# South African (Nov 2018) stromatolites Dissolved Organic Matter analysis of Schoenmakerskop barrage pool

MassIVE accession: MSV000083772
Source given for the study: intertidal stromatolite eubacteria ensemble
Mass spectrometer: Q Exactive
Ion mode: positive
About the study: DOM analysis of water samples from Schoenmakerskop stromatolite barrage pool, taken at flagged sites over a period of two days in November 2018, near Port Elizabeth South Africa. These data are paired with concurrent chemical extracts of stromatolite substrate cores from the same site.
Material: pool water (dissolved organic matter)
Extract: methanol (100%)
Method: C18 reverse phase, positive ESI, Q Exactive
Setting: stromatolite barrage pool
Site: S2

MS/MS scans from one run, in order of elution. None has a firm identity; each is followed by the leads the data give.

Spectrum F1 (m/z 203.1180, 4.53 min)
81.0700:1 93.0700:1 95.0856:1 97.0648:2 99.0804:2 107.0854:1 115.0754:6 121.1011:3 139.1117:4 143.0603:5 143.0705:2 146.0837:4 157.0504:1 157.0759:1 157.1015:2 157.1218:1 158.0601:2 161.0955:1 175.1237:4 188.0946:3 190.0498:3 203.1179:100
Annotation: Best ion formula, uncertain: C12H15N2O+. A better scan would help confirm this.
Fragment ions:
81.0700 C6H9+ loss of C6H6N2O
93.0700 C7H9+ loss of C5H6N2O
95.0856 C7H11+ loss of C5H4N2O
97.0648 C6H9O+ loss of C6H6N2
99.0804 C6H11O+ loss of C6H4N2
107.0854 C8H11+ loss of C4H4N2O
143.0603 C9H7N2+ loss of C3H8O
146.0837 C9H10N2+•
157.0759 C10H9N2+ loss of C2H6O
158.0601 C10H8NO+ loss of C2H7N
161.0955 C11H13O+ loss of CH2N2
175.1237 C11H15N2+ loss of CO
188.0946 C11H12N2O+•
203.1179 C12H15N2O+ (precursor)

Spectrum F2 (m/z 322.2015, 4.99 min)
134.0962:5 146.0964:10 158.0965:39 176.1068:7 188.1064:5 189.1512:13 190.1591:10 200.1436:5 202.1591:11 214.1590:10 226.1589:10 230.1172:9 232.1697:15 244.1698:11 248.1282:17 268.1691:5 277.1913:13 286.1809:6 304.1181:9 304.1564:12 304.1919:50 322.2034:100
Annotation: Mass differences fit H2O to 304.1919, 2 H2O to 286.1809, 3 H2O to 268.1691, C5H8O4 to 190.1591. Low-mass fragments fit 158.0965 C11H12N+, 146.0964 C10H12N+, 134.0962 C9H12N+.

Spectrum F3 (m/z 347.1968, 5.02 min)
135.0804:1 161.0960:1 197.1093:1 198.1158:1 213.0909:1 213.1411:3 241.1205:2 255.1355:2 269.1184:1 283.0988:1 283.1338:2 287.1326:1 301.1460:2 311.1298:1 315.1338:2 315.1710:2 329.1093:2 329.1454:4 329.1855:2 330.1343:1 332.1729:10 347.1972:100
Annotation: Best ion formula, uncertain: C19H27N2O4+.
Fragment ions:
135.0804 C9H11O+
161.0960 C11H13O+ loss of C8H14N2O3
198.1158 C13H14N2+•
213.0909 C14H13O2+ loss of C5H14N2O2
283.1338 C18H19O3+ loss of CH8N2O
315.1710 C18H23N2O3+ loss of CH4O
329.1855 C19H25N2O3+ loss of H2O
332.1729 C18H24N2O4+•
347.1972 C19H27N2O4+ (precursor)

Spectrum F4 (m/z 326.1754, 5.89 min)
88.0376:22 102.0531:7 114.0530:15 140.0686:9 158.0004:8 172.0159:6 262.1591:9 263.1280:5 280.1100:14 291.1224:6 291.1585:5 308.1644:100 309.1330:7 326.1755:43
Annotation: Ion C20H24NO3+, likely [M+H]+ of C20H23NO3; structure open. A better scan would help confirm this.
Fragment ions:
262.1591 C19H20N+ loss of CH2O2 + H2O
280.1100 C18H16O3+•
308.1644 C20H22NO2+ loss of H2O
326.1755 C20H24NO3+ (precursor)
Chance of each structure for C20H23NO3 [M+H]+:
C=C1CC23CC4C5C6(C)CC(=O)CC57C(C2C(O)C1C(=O)C37)N4C6 0.08
C=C1CC23CC4(O)C5C6(C)CC(=O)CC57C(C2C(=O)C1CC37)N4C6 0.05
none of these 0.87

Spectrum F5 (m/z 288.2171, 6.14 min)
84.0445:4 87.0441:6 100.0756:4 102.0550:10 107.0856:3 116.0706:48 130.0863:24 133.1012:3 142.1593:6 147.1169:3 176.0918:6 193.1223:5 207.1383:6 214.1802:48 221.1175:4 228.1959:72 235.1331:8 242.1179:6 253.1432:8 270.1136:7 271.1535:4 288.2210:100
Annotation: Mass differences fit C2H4O2 to 228.1959. Formula candidates: C15H30NO4+ (77% of fragment height). Under C15H30NO4+: fragments: 228.1959 C13H26NO2+, 214.1802 C12H24NO2+, 207.1383 C13H19O2+, 193.1223 C12H17O2+, 176.0918 C7H14NO4+, 147.1169 C11H15+, 142.1593 C9H20N+, 133.1012 C10H13+, 130.0863 C6H12NO2+, 116.0706 C5H10NO2+, 107.0856 C8H11+, 102.0550 C4H8NO2+, 100.0756 C5H10NO+, 87.0441 C4H7O2+, 84.0445 C4H6NO+.

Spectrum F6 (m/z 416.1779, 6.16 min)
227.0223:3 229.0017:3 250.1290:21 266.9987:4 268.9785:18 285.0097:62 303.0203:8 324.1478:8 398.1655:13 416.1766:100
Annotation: Not annotated.

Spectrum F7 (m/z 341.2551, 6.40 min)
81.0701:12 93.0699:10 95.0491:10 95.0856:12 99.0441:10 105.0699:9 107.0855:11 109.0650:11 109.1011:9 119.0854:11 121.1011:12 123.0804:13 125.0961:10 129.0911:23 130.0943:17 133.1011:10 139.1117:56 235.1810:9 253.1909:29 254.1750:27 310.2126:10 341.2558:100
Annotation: Ion C17H33N4O3+, likely [M+H]+ of C17H32N4O3; structure open. A better scan would help confirm this.
Fragment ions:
81.0701 C6H9+
93.0699 C7H9+
95.0491 C6H7O+
95.0856 C7H11+
99.0441 C5H7O2+
105.0699 C8H9+
107.0855 C8H11+
109.0650 C7H9O+
109.1011 C8H13+
119.0854 C9H11+
123.0804 C8H11O+
125.0961 C8H13O+
129.0911 C7H13O2+
133.1011 C10H13+
139.1117 C9H15O+
235.1810 C14H23N2O+ loss of C3H10N2O2
253.1909 C14H25N2O2+ loss of C3H8N2O
254.1750 C14H24NO3+ loss of C3H9N3
310.2126 C16H28N3O3+ loss of CH5N
341.2558 C17H33N4O3+ (precursor)

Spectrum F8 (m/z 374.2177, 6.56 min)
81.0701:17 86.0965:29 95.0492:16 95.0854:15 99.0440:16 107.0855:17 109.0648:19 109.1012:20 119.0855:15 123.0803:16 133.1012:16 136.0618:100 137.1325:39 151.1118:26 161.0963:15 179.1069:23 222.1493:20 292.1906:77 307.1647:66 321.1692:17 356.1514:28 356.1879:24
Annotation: Low-mass fragments fit 151.1118 C10H15O+, 137.1325 C10H17+, 136.0618 C5H6N5+, 133.1012 C10H13+, 123.0803 C8H11O+, 119.0855 C9H11+, 109.1012 C8H13+, 109.0648 C7H9O+, 107.0855 C8H11+, 99.0440 C5H7O2+, 95.0854 C7H11+, 95.0492 C6H7O+, 86.0965 C5H12N+, 81.0701 C6H9+.

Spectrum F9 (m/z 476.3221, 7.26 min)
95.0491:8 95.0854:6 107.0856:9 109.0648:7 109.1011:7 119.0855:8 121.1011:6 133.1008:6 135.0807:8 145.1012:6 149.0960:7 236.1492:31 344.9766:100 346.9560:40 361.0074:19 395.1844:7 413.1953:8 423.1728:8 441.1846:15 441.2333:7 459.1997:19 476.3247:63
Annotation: Low-mass fragments fit 149.0960 C10H13O+, 145.1012 C11H13+, 135.0807 C9H11O+, 133.1008 C10H13+, 119.0855 C9H11+, 109.1011 C8H13+, 109.0648 C7H9O+, 107.0856 C8H11+, 95.0854 C7H11+, 95.0491 C6H7O+.

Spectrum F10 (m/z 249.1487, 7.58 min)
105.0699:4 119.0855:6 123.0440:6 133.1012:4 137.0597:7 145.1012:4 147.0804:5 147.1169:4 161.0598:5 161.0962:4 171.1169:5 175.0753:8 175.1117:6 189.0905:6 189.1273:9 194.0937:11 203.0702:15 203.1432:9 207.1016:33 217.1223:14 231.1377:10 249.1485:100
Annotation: Ion C15H21O3+, likely [M+H]+ of C15H20O3; structure open.
Fragment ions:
105.0699 C8H9+ loss of C7H12O3
119.0855 C9H11+ loss of C6H10O3
123.0440 C7H7O2+ loss of C8H14O
133.1012 C10H13+ loss of C5H8O3
137.0597 C8H9O2+ loss of C7H12O
145.1012 C11H13+ loss of C4H8O3
147.0804 C10H11O+ loss of C5H10O2
147.1169 C11H15+ loss of C4H6O3
161.0598 C10H9O2+ loss of C5H12O
161.0962 C11H13O+ loss of C4H8O2
171.1169 C13H15+ loss of C2H6O3
175.0753 C11H11O2+ loss of C4H10O
175.1117 C12H15O+ loss of C3H6O2
189.0905 C12H13O2+ loss of C3H8O
189.1273 C13H17O+ loss of C2H4O2
194.0937 C11H14O3+•
203.1432 C14H19O+ loss of CH2O2
207.1016 C12H15O3+ loss of C3H6
217.1223 C14H17O2+ loss of CH4O
231.1377 C15H19O2+ loss of H2O
249.1485 C15H21O3+ (precursor)

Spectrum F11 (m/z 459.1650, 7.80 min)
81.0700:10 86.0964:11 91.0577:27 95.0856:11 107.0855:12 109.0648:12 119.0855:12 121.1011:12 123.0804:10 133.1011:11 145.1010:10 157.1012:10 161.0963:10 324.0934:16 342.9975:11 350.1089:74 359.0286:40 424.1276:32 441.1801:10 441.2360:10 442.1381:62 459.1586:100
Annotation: Mass differences fit NH3 to 442.1381, H2O + NH3 to 424.1276. Low-mass fragments fit 157.1012 C12H13+, 145.1010 C11H13+, 133.1011 C10H13+, 123.0804 C8H11O+, 119.0855 C9H11+, 109.0648 C7H9O+, 107.0855 C8H11+, 95.0856 C7H11+, 86.0964 C5H12N+, 81.0700 C6H9+.

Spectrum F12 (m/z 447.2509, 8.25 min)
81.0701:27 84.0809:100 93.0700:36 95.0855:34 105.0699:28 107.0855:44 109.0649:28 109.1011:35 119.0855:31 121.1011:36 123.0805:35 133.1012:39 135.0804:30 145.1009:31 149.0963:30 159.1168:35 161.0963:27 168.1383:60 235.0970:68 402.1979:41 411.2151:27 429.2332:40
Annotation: Low-mass fragments fit 168.1383 C10H18NO+, 159.1168 C12H15+, 149.0963 C10H13O+, 145.1009 C11H13+, 135.0804 C9H11O+, 133.1012 C10H13+, 123.0805 C8H11O+, 119.0855 C9H11+, 109.1011 C8H13+, 109.0649 C7H9O+, 107.0855 C8H11+, 105.0699 C8H9+, 95.0855 C7H11+, 93.0700 C7H9+, 84.0809 C5H10N+, 81.0701 C6H9+.

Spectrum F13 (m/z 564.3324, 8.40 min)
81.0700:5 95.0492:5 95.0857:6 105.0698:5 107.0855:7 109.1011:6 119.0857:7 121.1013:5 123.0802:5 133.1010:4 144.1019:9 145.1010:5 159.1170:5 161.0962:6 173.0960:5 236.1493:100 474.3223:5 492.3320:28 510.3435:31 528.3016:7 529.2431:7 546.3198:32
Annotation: Low-mass fragments fit 159.1170 C12H15+, 145.1010 C11H13+, 144.1019 C7H14NO2+, 119.0857 C9H11+, 109.1011 C8H13+, 107.0855 C8H11+, 95.0857 C7H11+, 81.0700 C6H9+.

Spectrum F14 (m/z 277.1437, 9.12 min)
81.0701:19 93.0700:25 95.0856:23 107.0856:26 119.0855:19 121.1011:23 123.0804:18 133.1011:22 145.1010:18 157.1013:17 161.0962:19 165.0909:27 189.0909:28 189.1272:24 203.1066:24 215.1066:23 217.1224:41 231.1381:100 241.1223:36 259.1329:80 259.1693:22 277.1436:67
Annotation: The ion is C16H21O4+. A better scan would help confirm this.
Fragment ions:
81.0701 C6H9+ loss of C10H12O4
93.0700 C7H9+ loss of C9H12O4
95.0856 C7H11+ loss of C9H10O4
107.0856 C8H11+ loss of C8H10O4
119.0855 C9H11+ loss of C7H10O4
123.0804 C8H11O+ loss of C8H10O3
133.1011 C10H13+ loss of C6H8O4
145.1010 C11H13+ loss of C5H8O4
157.1013 C12H13+ loss of C4H8O4
161.0962 C11H13O+ loss of C5H8O3
165.0909 C10H13O2+ loss of C6H8O2
189.0909 C12H13O2+ loss of C4H8O2
189.1272 C13H17O+ loss of C3H4O3
203.1066 C13H15O2+ loss of C3H6O2
215.1066 C14H15O2+ loss of C2H6O2
217.1224 C14H17O2+ loss of C2H4O2
231.1381 C15H19O2+ loss of CH2O2
241.1223 C16H17O2+ loss of 2 H2O
259.1329 C16H19O3+ loss of H2O
277.1436 C16H21O4+ (precursor)

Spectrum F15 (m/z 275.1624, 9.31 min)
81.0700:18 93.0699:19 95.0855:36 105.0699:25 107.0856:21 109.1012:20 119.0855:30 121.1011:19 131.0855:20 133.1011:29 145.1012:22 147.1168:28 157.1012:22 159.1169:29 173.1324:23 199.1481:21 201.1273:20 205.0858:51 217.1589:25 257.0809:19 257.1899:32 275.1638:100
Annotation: Low-mass fragments fit 173.1324 C13H17+, 159.1169 C12H15+, 157.1012 C12H13+, 147.1168 C11H15+, 145.1012 C11H13+, 133.1011 C10H13+, 131.0855 C10H11+, 119.0855 C9H11+, 109.1012 C8H13+, 107.0856 C8H11+, 105.0699 C8H9+, 95.0855 C7H11+, 93.0699 C7H9+, 81.0700 C6H9+.

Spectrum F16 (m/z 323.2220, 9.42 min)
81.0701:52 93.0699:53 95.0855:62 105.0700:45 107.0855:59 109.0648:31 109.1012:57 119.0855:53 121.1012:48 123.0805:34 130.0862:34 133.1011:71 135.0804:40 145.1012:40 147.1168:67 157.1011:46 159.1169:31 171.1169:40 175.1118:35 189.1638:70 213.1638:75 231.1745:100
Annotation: A weak lead: MG 16:4, C19H30O4, [M+H]+.
Fragment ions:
81.0701 C6H9+
93.0699 C7H9+
95.0855 C7H11+
105.0700 C8H9+
107.0855 C8H11+
109.0648 C7H9O+
109.1012 C8H13+
119.0855 C9H11+
123.0805 C8H11O+
133.1011 C10H13+ loss of C9H18O4
135.0804 C9H11O+ loss of C10H20O3
145.1012 C11H13+ loss of C8H18O4
147.1168 C11H15+ loss of C8H16O4
157.1011 C12H13+ loss of C7H18O4
159.1169 C12H15+ loss of C7H16O4
171.1169 C13H15+ loss of C6H16O4
175.1118 C12H15O+ loss of C7H16O3
189.1638 C14H21+ loss of C5H10O4
213.1638 C16H21+ loss of C3H10O4
231.1745 C16H23O+ loss of C3H8O3

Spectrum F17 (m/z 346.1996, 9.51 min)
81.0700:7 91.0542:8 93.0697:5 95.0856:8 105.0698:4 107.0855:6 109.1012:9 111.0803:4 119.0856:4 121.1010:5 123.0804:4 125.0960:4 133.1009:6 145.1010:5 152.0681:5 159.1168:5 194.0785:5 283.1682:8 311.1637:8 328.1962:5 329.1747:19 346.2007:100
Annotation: The ion is C18H29NNaO4+. This ion alone may not settle the call.
Fragment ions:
81.0700 C6H9+
91.0542 C7H7+
93.0697 C7H9+
95.0856 C7H11+
105.0698 C8H9+
107.0855 C8H11+
109.1012 C8H13+
111.0803 C7H11O+
119.0856 C9H11+
123.0804 C8H11O+
125.0960 C8H13O+
133.1009 C10H13+
145.1010 C11H13+
152.0681 C6H11NNaO2+ loss of C12H18O2
159.1168 C12H15+ loss of C6H14NNaO4
194.0785 C8H13NNaO3+ loss of C10H16O
346.2007 C18H29NNaO4+ (precursor)

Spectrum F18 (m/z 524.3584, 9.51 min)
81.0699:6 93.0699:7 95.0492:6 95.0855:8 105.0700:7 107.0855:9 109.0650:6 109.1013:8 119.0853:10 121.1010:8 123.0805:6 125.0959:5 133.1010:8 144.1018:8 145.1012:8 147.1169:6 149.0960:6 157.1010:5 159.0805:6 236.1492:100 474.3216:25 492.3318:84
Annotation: Best ion formula, uncertain: C29H50NO7+.
Fragment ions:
81.0699 C6H9+
93.0699 C7H9+
95.0492 C6H7O+
95.0855 C7H11+
105.0700 C8H9+
107.0855 C8H11+
109.0650 C7H9O+
109.1013 C8H13+
119.0853 C9H11+
123.0805 C8H11O+
125.0959 C8H13O+
133.1010 C10H13+
144.1018 C7H14NO2+
145.1012 C11H13+
147.1169 C11H15+
149.0960 C10H13O+
157.1010 C12H13+
159.0805 C11H11O+
236.1492 C10H22NO5+
474.3216 C28H44NO5+ loss of CH6O2
492.3318 C28H46NO6+ loss of CH4O

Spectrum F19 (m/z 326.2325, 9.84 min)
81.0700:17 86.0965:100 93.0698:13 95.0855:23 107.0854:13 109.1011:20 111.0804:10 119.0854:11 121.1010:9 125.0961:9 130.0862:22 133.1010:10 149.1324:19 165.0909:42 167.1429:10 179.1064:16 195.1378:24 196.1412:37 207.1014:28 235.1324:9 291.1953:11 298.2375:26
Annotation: Ion C18H32NO4+, likely [M+H]+ of C18H31NO4; structure open.
Fragment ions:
81.0700 C6H9+
86.0965 C5H12N+
93.0698 C7H9+
95.0855 C7H11+
107.0854 C8H11+
109.1011 C8H13+
111.0804 C7H11O+
119.0854 C9H11+
125.0961 C8H13O+
130.0862 C6H12NO2+ loss of C12H20O2
133.1010 C10H13+ loss of C8H19NO4
149.1324 C11H17+ loss of C7H15NO4
165.0909 C10H13O2+ loss of C8H19NO2
167.1429 C11H19O+ loss of C7H13NO3
179.1064 C11H15O2+ loss of C7H17NO2
195.1378 C12H19O2+ loss of C6H13NO2
291.1953 C18H27O3+ loss of H2O + NH3
298.2375 C17H32NO3+ loss of CO

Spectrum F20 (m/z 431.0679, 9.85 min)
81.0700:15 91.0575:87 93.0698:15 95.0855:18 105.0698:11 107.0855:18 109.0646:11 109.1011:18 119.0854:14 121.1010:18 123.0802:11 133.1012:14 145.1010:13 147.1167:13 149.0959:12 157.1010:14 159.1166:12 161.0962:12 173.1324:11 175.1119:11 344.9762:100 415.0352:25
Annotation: Low-mass fragments fit 173.1324 C13H17+, 159.1166 C12H15+, 157.1010 C12H13+, 149.0959 C10H13O+, 147.1167 C11H15+, 145.1010 C11H13+, 133.1012 C10H13+, 123.0802 C8H11O+, 119.0854 C9H11+, 109.1011 C8H13+, 109.0646 C7H9O+, 107.0855 C8H11+, 105.0698 C8H9+, 95.0855 C7H11+, 93.0698 C7H9+, 81.0700 C6H9+.

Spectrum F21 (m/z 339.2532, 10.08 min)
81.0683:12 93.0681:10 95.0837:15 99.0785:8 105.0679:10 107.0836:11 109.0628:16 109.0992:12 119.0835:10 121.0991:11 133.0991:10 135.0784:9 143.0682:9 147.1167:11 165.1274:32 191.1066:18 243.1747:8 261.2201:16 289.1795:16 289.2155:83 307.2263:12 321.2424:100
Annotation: Ion C20H35O4+, likely [M+H]+ of C20H34O4; structure open. A better scan would help confirm this.
Fragment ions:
147.1167 C11H15+ loss of C9H20O4
165.1274 C11H17O+ loss of C9H18O3
243.1747 C17H23O+ loss of C3H12O3
289.2155 C19H29O2+ loss of CH6O2
307.2263 C19H31O3+ loss of CH4O
321.2424 C20H33O3+ loss of H2O
Chance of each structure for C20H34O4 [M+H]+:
aphidicolin, CC1(CO)C(O)CCC2(C)C1CCC1CC3CC12CCC3(O)CO 0.14
Sterebin E, CC(C=CC1C(C)(O)C(O)C(O)C2C(C)(C)CCCC21C)=CCO 0.04
sinulariol J, CC(C)C12C=CC(C)(O)CCC=C(CO)CCC(O1)C(C)(O)CC2 0.03
none of these 0.79

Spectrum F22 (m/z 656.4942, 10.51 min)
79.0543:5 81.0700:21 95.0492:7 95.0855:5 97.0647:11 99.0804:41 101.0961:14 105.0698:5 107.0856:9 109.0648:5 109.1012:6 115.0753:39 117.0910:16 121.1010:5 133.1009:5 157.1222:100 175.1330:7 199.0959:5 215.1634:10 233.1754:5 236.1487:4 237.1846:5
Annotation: Ion C33H70NO11+, likely [M+NH4]+ of C33H66O11; structure open.
Fragment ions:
79.0543 C6H7+
81.0700 C6H9+
95.0492 C6H7O+
95.0855 C7H11+
97.0647 C6H9O+
99.0804 C6H11O+
101.0961 C6H13O+
105.0698 C8H9+
107.0856 C8H11+
109.0648 C7H9O+
109.1012 C8H13+
115.0753 C6H11O2+
117.0910 C6H13O2+
133.1009 C10H13+
157.1222 C9H17O2+
175.1330 C9H19O3+
199.0959 C10H15O4+
215.1634 C12H23O3+
233.1754 C12H25O4+
236.1487 C10H22NO5+
237.1846 C15H25O2+
Chance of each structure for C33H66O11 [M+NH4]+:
C=CCOCC(C)OCC(C)OCC(C)OCC(C)OCC(C)OCC(C)OCC(C)OCC(C)OCC(C)OCC(C)O (in silico) 0.15
C=CCOC(C)COC(C)COC(C)COC(C)COC(C)COC(C)COC(C)COC(C)COC(C)COC(C)CO (in silico) 0.05
none of these 0.80
